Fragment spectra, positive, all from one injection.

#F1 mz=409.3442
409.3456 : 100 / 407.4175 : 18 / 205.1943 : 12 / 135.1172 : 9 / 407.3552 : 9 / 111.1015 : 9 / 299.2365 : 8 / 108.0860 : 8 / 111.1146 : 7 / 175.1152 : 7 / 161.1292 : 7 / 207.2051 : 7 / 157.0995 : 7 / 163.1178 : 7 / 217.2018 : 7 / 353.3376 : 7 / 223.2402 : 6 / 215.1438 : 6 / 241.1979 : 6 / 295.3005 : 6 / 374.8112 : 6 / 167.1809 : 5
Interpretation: Best ion formula, uncertain: C27H46NaO+. Another ion of the same compound would help confirm this. It comes off at 576 s.

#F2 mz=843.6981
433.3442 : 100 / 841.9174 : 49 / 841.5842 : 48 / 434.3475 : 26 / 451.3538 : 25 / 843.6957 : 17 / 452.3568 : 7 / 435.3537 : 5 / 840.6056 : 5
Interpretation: Best ion formula, uncertain: C58H92NaO2+. Likely class: Steroids and steroid derivatives. Confidence 0.78. It comes off at 583 s.
Peaks:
m/z 433.3442 C29H46NaO+
m/z 451.3538 C29H48NaO2+
m/z 843.6957 precursor

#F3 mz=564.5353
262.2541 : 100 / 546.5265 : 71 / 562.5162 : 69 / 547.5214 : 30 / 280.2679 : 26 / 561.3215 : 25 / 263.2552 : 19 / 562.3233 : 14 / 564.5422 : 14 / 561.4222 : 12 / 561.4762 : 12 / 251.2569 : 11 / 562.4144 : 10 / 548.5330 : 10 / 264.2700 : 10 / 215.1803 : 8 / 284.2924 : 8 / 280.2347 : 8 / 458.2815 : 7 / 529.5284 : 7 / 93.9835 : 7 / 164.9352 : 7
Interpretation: Ion formula C36H70NO3+; adduct and structure open. A better scan would help confirm this. It comes off at 609 s.

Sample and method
Source: Homo sapiens
Mass spectrometer: maXis
Preparation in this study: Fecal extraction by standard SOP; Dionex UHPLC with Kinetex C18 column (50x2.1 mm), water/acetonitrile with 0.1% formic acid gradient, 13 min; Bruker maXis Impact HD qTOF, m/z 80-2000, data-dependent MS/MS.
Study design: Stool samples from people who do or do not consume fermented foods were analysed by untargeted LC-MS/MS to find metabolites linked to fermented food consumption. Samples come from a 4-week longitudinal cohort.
Run details: material: feces
Project: Danone fermentation study
